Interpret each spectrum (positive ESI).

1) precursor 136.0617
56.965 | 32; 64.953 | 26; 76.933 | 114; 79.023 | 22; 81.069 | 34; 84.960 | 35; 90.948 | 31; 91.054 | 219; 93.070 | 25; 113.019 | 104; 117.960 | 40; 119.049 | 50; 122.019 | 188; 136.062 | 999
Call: Composition C5H6N5+; not identified further. This scan alone may not settle the call. It comes off at 0.4 min.

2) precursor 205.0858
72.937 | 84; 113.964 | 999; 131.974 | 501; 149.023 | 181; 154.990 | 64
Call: Composition C12H13O3+; not identified further. This scan alone may not settle the call. Much of the strong signal is not assigned to this ion. It comes off at 6.8 min.

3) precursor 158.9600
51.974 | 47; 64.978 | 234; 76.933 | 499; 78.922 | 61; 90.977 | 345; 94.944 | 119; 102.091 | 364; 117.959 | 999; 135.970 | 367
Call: Reads as inorganic or metal-containing ion. It comes off at 6.7 min.

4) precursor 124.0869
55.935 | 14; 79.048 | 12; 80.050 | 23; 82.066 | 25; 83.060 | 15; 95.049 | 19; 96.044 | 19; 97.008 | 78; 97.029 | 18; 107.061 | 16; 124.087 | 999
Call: C6H10N3+; most likely C6H9N3 as [M+H]+. No structure assigned. It comes off at 0.4 min.

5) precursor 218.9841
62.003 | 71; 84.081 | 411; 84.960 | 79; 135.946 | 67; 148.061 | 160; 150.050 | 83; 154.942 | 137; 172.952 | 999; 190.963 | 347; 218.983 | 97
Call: Reads as inorganic or metal-containing ion. It comes off at 0.3 min.

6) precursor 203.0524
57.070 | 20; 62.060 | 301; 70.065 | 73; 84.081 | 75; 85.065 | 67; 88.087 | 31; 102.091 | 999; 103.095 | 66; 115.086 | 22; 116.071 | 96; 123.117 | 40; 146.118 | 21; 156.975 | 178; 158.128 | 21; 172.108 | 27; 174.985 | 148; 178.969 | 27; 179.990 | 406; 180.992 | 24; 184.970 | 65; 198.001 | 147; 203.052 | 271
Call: Ion formula probably C6H12NaO6+. It comes off at 0.3 min.

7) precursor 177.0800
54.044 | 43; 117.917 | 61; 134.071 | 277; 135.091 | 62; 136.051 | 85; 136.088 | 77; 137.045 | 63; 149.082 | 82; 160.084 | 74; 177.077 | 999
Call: No formula scored well. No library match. It comes off at 11.7 min.

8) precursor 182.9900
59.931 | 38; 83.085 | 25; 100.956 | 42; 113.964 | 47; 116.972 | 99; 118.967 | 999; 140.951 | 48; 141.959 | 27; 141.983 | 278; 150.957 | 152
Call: Reads as inorganic or metal-containing ion. It comes off at 6.7 min.

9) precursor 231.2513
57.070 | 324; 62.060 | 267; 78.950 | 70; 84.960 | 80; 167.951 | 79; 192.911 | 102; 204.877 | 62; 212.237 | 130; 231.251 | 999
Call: No formula scored well. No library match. It comes off at 5.0 min.

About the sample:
Mass spectrometer: Q Exactive
Study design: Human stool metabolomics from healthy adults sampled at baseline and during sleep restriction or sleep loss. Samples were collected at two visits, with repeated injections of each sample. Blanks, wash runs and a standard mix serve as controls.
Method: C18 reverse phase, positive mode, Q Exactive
Run type: blank
Title: ONR Primary - Stool
Repository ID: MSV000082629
